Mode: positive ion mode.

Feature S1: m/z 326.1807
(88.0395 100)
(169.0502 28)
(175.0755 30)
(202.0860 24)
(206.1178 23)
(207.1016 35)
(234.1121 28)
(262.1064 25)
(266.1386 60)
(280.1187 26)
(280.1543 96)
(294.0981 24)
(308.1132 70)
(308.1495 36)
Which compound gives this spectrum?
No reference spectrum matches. No confident formula. By mass alone: 88.0395 C3H6NO2+. Retention 3.5 min.

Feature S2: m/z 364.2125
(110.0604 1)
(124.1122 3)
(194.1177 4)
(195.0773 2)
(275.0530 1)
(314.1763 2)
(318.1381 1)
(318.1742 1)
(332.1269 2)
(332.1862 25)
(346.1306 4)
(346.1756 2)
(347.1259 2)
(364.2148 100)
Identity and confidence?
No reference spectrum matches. Candidate ion formulas, none certain: C20H30NO5+ (49% of fragment height). Top candidate: [M+H]+ of C20H29NO5. Under C20H30NO5+: peaks explained: 332.1862 C19H26NO4+, 314.1763 C19H24NO3+, 194.1177 C11H16NO2+, 124.1122 C8H14N+, 110.0604 C6H8NO+. Losses from the precursor: CH4O to 332.1862. Retention 3.5 min.

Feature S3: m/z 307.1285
(206.1177 7) [C12H16NO2+]
(230.0820 8) [C13H12NO3+]
(245.1284 7) [C14H17N2O2+]
(247.1073 12) [C13H15N2O3+]
(247.1443 62)
(257.1293 7)
(261.1220 12)
(262.1074 7) [C14H16NO4+]
(275.1034 19) [C14H15N2O4+]
(275.1391 29)
(289.1174 29)
(289.1541 20)
(290.1026 8) [C15H16NO5+]
(307.1285 100) [C15H19N2O5+ (precursor)]
Identity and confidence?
Ion formula C15H19N2O5+; adduct and structure open. A better scan would help confirm this. Retention 3.5 min.

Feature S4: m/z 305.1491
(95.0493 2) [C6H7O+]
(136.0394 3) [C7H6NO2+]
(175.0881 2)
(245.1294 9) [C14H17N2O2+]
(259.1058 3)
(259.1456 3)
(261.1225 2)
(261.1621 2)
(273.0886 5)
(273.1234 49) [C15H17N2O3+]
(277.1168 2)
(287.1010 8)
(287.1383 9) [C16H19N2O3+]
(305.1501 100) [C16H21N2O4+ (precursor)]
What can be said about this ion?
Likely formula C16H20N2O4 ([M+H]+, ion C16H21N2O4+). Retention 3.6 min.
Possible structures for C16H20N2O4 [M+H]+ (probability): Tomaymycin, CC=C1CC2C(OC)Nc3cc(O)c(OC)cc3C(=O)N2C1: 0.42; other: 0.58

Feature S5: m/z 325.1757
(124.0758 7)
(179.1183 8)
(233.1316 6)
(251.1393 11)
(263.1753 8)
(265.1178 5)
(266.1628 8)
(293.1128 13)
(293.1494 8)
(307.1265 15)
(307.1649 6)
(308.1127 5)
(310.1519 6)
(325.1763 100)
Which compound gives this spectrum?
Likely calcium adduct ion: CaC10H29N4O5+. Retention 3.6 min.

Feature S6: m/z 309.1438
(124.0758 6) [C7H10NO+]
(245.1194 7)
(246.1120 7) [C14H16NO3+]
(249.1230 12) [C13H17N2O3+]
(259.1080 6) [C14H15N2O3+]
(263.0894 6)
(263.1403 9)
(264.1228 10) [C14H18NO4+]
(277.1182 27) [C14H17N2O4+]
(277.1537 6)
(291.0954 11)
(291.1328 33)
(292.1171 12)
(309.1443 100) [C15H21N2O5+ (precursor)]
What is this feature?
Ion formula probably C15H21N2O5+. Retention 3.6 min.

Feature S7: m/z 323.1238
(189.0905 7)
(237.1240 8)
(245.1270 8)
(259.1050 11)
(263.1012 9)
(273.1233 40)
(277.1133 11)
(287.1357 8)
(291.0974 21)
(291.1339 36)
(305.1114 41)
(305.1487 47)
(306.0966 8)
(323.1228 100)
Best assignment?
Ion formula probably C15H19N2O6+. Retention 3.6 min.

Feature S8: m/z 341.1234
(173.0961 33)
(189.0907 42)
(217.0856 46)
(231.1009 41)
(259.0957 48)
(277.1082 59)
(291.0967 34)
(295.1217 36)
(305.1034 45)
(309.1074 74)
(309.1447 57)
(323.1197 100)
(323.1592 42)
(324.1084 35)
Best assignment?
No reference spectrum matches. No confident formula. Losses from the precursor: 2 H2O to 305.1034, CH2O2 + H2O to 277.1082. Retention 3.6 min.

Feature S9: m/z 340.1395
(234.1125 19) [C13H16NO3+]
(248.0917 18) [C13H14NO4+]
(262.1076 31) [C14H16NO4+]
(266.1382 24) [C14H20NO4+]
(276.1243 29) [C15H18NO4+]
(290.1029 20) [C15H16NO5+]
(294.0979 17) [C14H16NO6+]
(294.1338 26) [C15H20NO5+]
(304.1191 32) [C16H18NO5+]
(308.1137 37) [C15H18NO6+]
(322.0919 28)
(322.1302 74)
(322.1655 26)
(340.1418 100) [C16H22NO7+ (precursor)]
Identity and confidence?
Ion formula C16H22NO7+; adduct and structure open. Retention 3.6 min.

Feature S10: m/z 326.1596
(88.0395 24) [C3H6NO2+]
(174.0913 7) [C11H12NO+]
(175.0756 9) [C11H11O2+]
(185.0449 10) [C8H9O5+]
(206.1177 7) [C12H16NO2+]
(207.1017 10) [C12H15O3+]
(234.1123 9) [C13H16NO3+]
(245.0652 21)
(266.1387 20) [C14H20NO4+]
(280.1186 7) [C14H18NO5+]
(294.0976 7)
(308.1131 16)
(308.1495 9) [C16H22NO5+]
(326.1607 100) [C16H24NO6+ (precursor)]
Which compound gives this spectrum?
Ion formula probably C16H24NO6+. Retention 3.6 min.

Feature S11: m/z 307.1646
(173.0958 3) [C12H13O+]
(201.0887 3)
(203.1552 3) [C13H19N2+]
(206.1183 3) [C12H16NO2+]
(247.1098 6)
(247.1443 53) [C14H19N2O2+]
(257.1288 7) [C15H17N2O2+]
(261.1216 6)
(275.1035 9)
(275.1396 26) [C15H19N2O3+]
(289.1173 17)
(289.1548 11) [C16H21N2O3+]
(290.1022 4)
(307.1664 100) [C16H23N2O4+ (precursor)]
Which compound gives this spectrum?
Ion formula probably C16H23N2O4+. Retention 3.6 min.

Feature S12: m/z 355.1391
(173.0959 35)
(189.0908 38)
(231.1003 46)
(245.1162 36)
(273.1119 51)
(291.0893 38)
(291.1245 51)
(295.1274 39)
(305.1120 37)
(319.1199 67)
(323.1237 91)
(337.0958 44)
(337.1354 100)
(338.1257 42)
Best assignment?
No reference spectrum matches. No confident formula. Retention 3.6 min.

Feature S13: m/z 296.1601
(87.0443 4) [C4H7O2+]
(89.0599 5)
(103.0391 11) [C4H7O3+]
(162.1028 18) [C9H12N3+]
(197.0446 7)
(222.1495 3) [C13H20NO2+]
(224.0920 4) [C11H14NO4+]
(232.0970 3) [C13H14NO3+]
(264.0870 4)
(264.1234 4)
(278.1026 7)
(278.1400 5)
(279.1441 4)
(296.1592 100) [C14H22N3O4+ (precursor)]
What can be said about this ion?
Ion formula probably C14H22N3O4+. Another ion of the same compound would help confirm this. Retention 3.6 min.

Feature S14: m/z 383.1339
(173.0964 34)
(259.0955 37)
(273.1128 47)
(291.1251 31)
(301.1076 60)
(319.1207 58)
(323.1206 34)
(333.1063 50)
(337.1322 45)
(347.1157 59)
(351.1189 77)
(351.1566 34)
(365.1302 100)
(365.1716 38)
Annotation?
Ion formula C18H23O9+; adduct and structure open. A better scan would help confirm this. Retention 3.6 min.

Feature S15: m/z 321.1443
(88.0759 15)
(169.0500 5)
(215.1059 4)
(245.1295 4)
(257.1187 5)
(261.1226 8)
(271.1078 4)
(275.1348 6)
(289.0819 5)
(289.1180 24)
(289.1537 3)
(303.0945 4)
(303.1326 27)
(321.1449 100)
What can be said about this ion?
Ion formula probably C16H21N2O5+. Retention 3.7 min.

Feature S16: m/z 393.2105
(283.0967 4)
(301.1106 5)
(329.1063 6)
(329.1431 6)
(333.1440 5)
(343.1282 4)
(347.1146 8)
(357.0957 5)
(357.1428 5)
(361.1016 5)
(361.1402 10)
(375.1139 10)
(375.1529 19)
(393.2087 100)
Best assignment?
Ion formula probably C16H34NaO9+. Another ion of the same compound would help confirm this. Retention 3.7 min.

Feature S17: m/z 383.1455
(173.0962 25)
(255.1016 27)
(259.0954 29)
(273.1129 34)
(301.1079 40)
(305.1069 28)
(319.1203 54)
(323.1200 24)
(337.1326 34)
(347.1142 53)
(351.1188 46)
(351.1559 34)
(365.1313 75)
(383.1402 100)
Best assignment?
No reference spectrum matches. No confident formula. Losses from the precursor: CH4O to 351.1188. Retention 3.7 min.

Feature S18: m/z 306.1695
(96.0809 13) [C6H10N+]
(173.0596 2) [C11H9O2+]
(177.0909 1) [C11H13O2+]
(184.0395 3)
(205.0862 4) [C12H13O3+]
(214.0869 2)
(228.1388 7) [C15H18NO+]
(256.0244 2)
(256.1336 11) [C16H18NO2+]
(260.1647 4) [C16H22NO2+]
(274.0348 13)
(274.1442 22) [C16H20NO3+]
(288.1596 17) [C17H22NO3+]
(306.1703 100) [C17H24NO4+ (precursor)]
Identity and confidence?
Likely formula C17H23NO4 ([M+H]+, ion C17H24NO4+). Retention 3.7 min.

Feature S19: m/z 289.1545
(176.0922 5)
(228.1598 10)
(229.1342 9) [C14H17N2O+]
(257.1288 100) [C15H17N2O2+]
(271.1082 11)
(289.1556 36) [C16H21N2O3+ (precursor)]
What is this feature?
Tentatively COC(=O)c1ccc(C)cc1C1=NC(C)(C(C)C)C(=O)N1 (C16H20N2O3, [M+H]+). Retention 3.7 min.
Possible structures for C16H20N2O3 [M+H]+ (probability): COC(=O)c1ccc(C)cc1C1=NC(C)(C(C)C)C(=O)N1: 0.62; Imazamethabenz methyl (meta), COC(=O)c1cc(C)ccc1C1=NC(C)(C(C)C)C(=O)N1: 0.16; Rollipyrrole, C=CC1=C(C)C(=O)NC1(C=C1NC(=O)C(CC)=C1C)OC: 0.06; CCC1=C(C)C(=O)NC1=Cc1[nH]c(C)c(C(=O)OC)c1C: 0.04; other: 0.12

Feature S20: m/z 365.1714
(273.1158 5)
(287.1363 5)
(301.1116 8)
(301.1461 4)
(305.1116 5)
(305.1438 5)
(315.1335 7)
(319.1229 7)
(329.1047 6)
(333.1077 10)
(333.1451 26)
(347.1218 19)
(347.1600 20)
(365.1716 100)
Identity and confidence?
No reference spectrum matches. No confident formula. Losses from the precursor: H2O to 347.1600, CH4O to 333.1451. Retention 3.8 min.

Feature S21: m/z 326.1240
(125.0600 76) [C7H9O2+]
(139.0392 41) [C7H7O3+]
(208.1190 54)
(234.1131 33) [C13H16NO3+]
(248.0910 45)
(250.1295 40)
(262.1088 41)
(266.1035 42) [C13H16NO5+]
(266.1391 41)
(294.0977 49) [C14H16NO6+]
(294.1351 39)
(308.1134 100) [C15H18NO6+]
(308.1495 43)
(326.1233 38) [C15H20NO7+ (precursor)]
What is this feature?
Likely formula C15H19NO7 ([M+H]+, ion C15H20NO7+). Retention 3.8 min.
Possible structures for C15H19NO7 [M+H]+ (probability): O=C(O)CCCC(NC(Cc1ccc(O)cc1)C(=O)O)C(=O)O: 0.44; other: 0.56

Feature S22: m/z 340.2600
(96.0809 19) [C6H10N+]
(99.0443 4) [C5H7O2+]
(113.1075 8) [C6H13N2+]
(114.0915 21) [C6H12NO+]
(209.1652 49) [C12H21N2O+]
(226.1919 5) [C12H24N3O+]
(227.1758 23) [C12H23N2O2+]
(294.1343 4)
(304.1188 4)
(308.1138 6)
(322.0926 6)
(322.1301 10)
(322.2490 97) [C18H32N3O2+]
(340.2591 100) [C18H34N3O3+ (precursor)]
Identity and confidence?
Tentatively O=C1CCCCCNC(=O)CCCCCNC(=O)CCCCCN1 (C18H33N3O3, [M+H]+). Retention 3.8 min.
Possible structures (probability): O=C1CCCCCNC(=O)CCCCCNC(=O)CCCCCN1 as [M+H]+: 0.66; 6-[6-(6-aminohexanoylamino)hexanoylamino]hexanoic acid, NCCCCCC(=O)NCCCCCC(=O)NCCCCCC(=O)O as [M+H-H2O]+: 0.03; other: 0.31

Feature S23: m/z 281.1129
(124.0760 4) [C7H10NO+]
(163.0871 5) [C9H11N2O+]
(175.0750 5) [C11H11O2+]
(189.0898 4)
(207.0770 100) [C10H11N2O3+]
(221.0936 28)
(236.1284 4)
(237.1244 4) [C12H17N2O3+]
(249.0880 8) [C12H13N2O4+]
(249.1242 18)
(263.1015 9)
(263.1395 8)
(264.1233 5)
(281.1133 78) [C13H17N2O5+ (precursor)]
Annotation?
Likely formula C13H16N2O5 ([M+H]+, ion C13H17N2O5+). Retention 3.8 min.

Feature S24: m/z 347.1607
(241.0979 16) [C14H13N2O2+]
(242.1048 5)
(283.1074 5) [C16H15N2O3+]
(287.1381 4)
(315.1337 100) [C17H19N2O4+]
(347.1617 52) [C18H23N2O5+ (precursor)]
What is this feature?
Tentatively COc1cc(-c2nc3c(n2O)C(=O)CC(C)(C)C3)cc(OC)c1OC or a related isomer (C18H22N2O5, [M+H]+). Retention 3.8 min.

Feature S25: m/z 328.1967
(89.0599 27) [C4H9O2+ (*CCOCCO)]
(117.0548 100) [C5H9O3+]
(133.0861 15) [C6H13O3+ (*CCOCCOCCO)]
(161.0813 8) [C7H13O4+]
(177.1126 6) [C8H17O4+ (*CCOCCOCCOCCO)]
(311.1702 19) [C13H27O8+]
Annotation?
[M+NH4]+ of C13H26O8, probably COC(=O)COCCOCCOCCOCCOCCO. Retention 3.8 min.
Possible structures for C13H26O8 [M+NH4]+ (probability): COC(=O)COCCOCCOCCOCCOCCO: 0.73; other: 0.27

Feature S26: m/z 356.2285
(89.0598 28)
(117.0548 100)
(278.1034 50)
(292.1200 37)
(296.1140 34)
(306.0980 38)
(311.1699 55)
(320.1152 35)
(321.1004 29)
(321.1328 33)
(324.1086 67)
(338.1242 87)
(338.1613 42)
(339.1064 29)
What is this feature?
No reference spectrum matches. No confident formula. Losses from the precursor: C2H7N to 311.1699. By mass alone: 117.0548 C5H9O3+, 89.0598 C4H9O2+. Retention 3.8 min.

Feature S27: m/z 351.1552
(259.1051 9) [C11H17NO6+•]
(273.1189 7)
(277.1160 7)
(287.0981 10)
(287.1297 10)
(291.1328 10)
(301.1176 12) [C16H17N2O4+]
(305.1064 9)
(305.1459 8)
(315.1258 8)
(319.1288 35) [C16H19N2O5+]
(333.1028 10)
(333.1417 27)
(351.1553 100) [C17H23N2O6+ (precursor)]
Identity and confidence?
Ion formula probably C17H23N2O6+. Retention 3.9 min.

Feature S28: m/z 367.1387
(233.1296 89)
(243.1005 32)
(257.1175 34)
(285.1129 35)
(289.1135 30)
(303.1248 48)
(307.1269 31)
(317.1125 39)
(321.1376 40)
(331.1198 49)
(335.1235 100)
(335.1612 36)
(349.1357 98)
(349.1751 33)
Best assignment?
Ion formula probably C18H23O8+. Possibly formed in the source. Retention 3.9 min.

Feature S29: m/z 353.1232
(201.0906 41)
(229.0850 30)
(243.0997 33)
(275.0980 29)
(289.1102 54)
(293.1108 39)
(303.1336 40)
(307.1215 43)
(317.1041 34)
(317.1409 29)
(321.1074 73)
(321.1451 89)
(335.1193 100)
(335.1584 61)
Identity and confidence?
Ion formula C17H21O8+; adduct and structure open. A better scan would help confirm this. Retention 3.9 min.

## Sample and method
Source given for the study: environmental samples
MS platform: Q-Exactive
Preparation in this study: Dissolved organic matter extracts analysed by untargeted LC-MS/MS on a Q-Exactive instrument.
Material: seawater dissolved organic matter extract
Method: Q-Exactive LC-MS/MS
Dataset: DOM Scripps Pier - 02162016
